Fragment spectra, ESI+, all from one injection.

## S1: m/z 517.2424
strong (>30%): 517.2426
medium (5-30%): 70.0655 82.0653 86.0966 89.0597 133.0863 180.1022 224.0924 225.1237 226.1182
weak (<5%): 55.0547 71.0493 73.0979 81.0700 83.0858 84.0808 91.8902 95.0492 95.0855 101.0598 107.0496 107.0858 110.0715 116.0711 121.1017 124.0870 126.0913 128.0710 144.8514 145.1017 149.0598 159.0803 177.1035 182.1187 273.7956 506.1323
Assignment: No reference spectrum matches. Formula: undetermined. Fragments with one fitting formula: 145.1017 C11H13+, 133.0863 C6H13O3+, 128.0710 C6H10NO2+, 126.0913 C7H12NO+, 124.0870 C6H10N3+, 121.1017 C9H13+, 116.0711 C5H10NO2+, 110.0715 C5H8N3+, 107.0858 C8H11+, 107.0496 C7H7O+, 101.0598 C5H9O2+, 95.0855 C7H11+, 95.0492 C6H7O+, 89.0597 C4H9O2+, 86.0966 C5H12N+, 84.0808 C5H10N+, 83.0858 C6H11+, 82.0653 C5H8N+, 81.0700 C6H9+, 71.0493 C4H7O+, 70.0655 C4H8N+, 55.0547 C4H7+. RT = 3.2 min

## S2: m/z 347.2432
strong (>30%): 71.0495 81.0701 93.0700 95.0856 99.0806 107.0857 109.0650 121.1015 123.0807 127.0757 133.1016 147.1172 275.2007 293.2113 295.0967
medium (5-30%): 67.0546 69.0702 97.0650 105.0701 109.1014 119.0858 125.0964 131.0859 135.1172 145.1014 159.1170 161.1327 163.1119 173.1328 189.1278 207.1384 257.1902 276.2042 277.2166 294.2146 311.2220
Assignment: C18H35O6+; most likely C18H34O6 as [M+H]+. No structure assigned. Likely class: Fatty Acyls. Estimated probability 0.93. RT = 3.2 min.
Peaks: 67.0546 C5H7+; 69.0702 C5H9+; 71.0495 C4H7O+; 81.0701 C6H9+; 93.0700 C7H9+; 95.0856 C7H11+; 97.0650 C6H9O+; 99.0806 C6H11O+; 105.0701 C8H9+; 107.0857 C8H11+; 109.0650 C7H9O+; 109.1014 C8H13+; 119.0858 C9H11+; 121.1015 C9H13+; 123.0807 C8H11O+; 125.0964 C8H13O+; 127.0757 C7H11O2+; 131.0859 C10H11+; 133.1016 C10H13+; 135.1172 C10H15+; 145.1014 C11H13+; 147.1172 C11H15+; 159.1170 C12H15+ loss of C6H20O6; 161.1327 C12H17+ loss of C6H18O6; 163.1119 C11H15O+ loss of C7H20O5; 173.1328 C13H17+ loss of C5H18O6; 189.1278 C13H17O+ loss of C5H18O5; 257.1902 C18H25O+ loss of H10O5; 275.2007 C18H27O2+ loss of H8O4; 293.2113 C18H29O3+ loss of 3 H2O; 311.2220 C18H31O4+ loss of 2 H2O
Chance of each structure for C18H34O6 [M+H]+: Phloionic acid, O=C(O)CCCCCCCC(O)C(O)CCCCCCCC(=O)O: 0.30; something else: 0.70

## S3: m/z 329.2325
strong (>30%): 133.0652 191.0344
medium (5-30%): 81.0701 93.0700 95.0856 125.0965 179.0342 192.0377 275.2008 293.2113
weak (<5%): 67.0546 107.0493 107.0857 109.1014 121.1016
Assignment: Best ion formula, uncertain: C18H33O5+. Some main peaks are unassigned, so the spectrum may be mixed. RT = 3.2 min

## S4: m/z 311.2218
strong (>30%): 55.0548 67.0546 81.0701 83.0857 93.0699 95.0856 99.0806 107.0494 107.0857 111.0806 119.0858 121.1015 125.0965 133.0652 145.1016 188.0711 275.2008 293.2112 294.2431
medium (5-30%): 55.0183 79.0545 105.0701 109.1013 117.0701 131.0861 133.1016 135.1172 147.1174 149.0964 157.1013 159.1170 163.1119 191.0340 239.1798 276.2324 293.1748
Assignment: Ion formula C18H31O4+; adduct and structure open. Estimated probability 1.00. RT = 3.2 min.
Peaks: 55.0183 C3H3O+; 55.0548 C4H7+; 67.0546 C5H7+; 79.0545 C6H7+; 81.0701 C6H9+; 83.0857 C6H11+; 93.0699 C7H9+; 95.0856 C7H11+; 99.0806 C6H11O+; 105.0701 C8H9+; 107.0494 C7H7O+; 107.0857 C8H11+; 109.1013 C8H13+; 111.0806 C7H11O+; 117.0701 C9H9+ loss of C9H22O4; 119.0858 C9H11+ loss of C9H20O4; 121.1015 C9H13+ loss of C9H18O4; 125.0965 C8H13O+ loss of C10H18O3; 131.0861 C10H11+ loss of C8H20O4; 133.0652 C9H9O+ loss of C9H22O3; 133.1016 C10H13+ loss of C8H18O4; 135.1172 C10H15+ loss of C8H16O4; 145.1016 C11H13+ loss of C7H18O4; 147.1174 C11H15+ loss of C7H16O4; 149.0964 C10H13O+ loss of C8H18O3; 157.1013 C12H13+ loss of C6H18O4; 159.1170 C12H15+ loss of C6H16O4; 163.1119 C11H15O+ loss of C7H16O3; 239.1798 C18H23+ loss of H8O4; 275.2008 C18H27O2+ loss of 2 H2O; 293.2112 C18H29O3+ loss of H2O

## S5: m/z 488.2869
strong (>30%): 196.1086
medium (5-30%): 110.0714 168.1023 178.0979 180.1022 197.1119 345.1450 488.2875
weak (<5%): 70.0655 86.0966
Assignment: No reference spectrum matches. Candidate ion formulas, none certain: C25H38N5O5+ (97% of fragment height). Fragments with one fitting formula: 110.0714 C5H8N3+. RT = 3.3 min

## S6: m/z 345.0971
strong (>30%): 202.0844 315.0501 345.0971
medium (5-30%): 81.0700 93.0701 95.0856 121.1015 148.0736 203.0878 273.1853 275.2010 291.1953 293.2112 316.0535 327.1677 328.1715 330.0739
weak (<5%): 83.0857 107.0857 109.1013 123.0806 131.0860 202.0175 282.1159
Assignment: C18H17O7+; most likely C18H16O7 as [M+H]+. No structure assigned. RT = 3.3 min

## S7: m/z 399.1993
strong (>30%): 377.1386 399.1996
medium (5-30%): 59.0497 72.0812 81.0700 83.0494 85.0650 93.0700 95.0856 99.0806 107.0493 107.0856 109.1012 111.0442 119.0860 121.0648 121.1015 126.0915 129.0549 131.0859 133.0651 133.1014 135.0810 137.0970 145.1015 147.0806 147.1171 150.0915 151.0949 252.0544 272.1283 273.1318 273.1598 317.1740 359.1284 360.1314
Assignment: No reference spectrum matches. Formula: undetermined. Fragments with one fitting formula: 150.0915 C9H12NO+, 147.1171 C11H15+, 145.1015 C11H13+, 135.0810 C9H11O+, 133.1014 C10H13+, 131.0859 C10H11+, 129.0549 C6H9O3+, 126.0915 C7H12NO+, 121.1015 C9H13+, 121.0648 C8H9O+, 119.0860 C9H11+, 111.0442 C6H7O2+, 109.1012 C8H13+, 107.0856 C8H11+, 107.0493 C7H7O+, 99.0806 C6H11O+, 95.0856 C7H11+, 93.0700 C7H9+, 85.0650 C5H9O+, 83.0494 C5H7O+, 81.0700 C6H9+, 72.0812 C4H10N+, 59.0497 C3H7O+. RT = 3.3 min

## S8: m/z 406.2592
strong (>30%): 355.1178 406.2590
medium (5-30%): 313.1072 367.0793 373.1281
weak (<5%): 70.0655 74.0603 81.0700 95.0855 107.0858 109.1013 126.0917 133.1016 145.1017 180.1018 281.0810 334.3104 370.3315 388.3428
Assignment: Best ion formula, uncertain: C23H36NO5+. A better scan would help confirm this. RT = 3.3 min

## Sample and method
Source: Homo sapiens
MS platform: Q Exactive
Study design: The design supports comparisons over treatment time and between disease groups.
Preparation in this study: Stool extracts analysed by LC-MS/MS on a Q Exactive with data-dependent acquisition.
Material: feces
Clinical group: inflammatory bowel disease
Time: week 2
Dataset: Untargeted Metabolomics Samples UCSD
Tags: untargeted metabolomics, LCMS
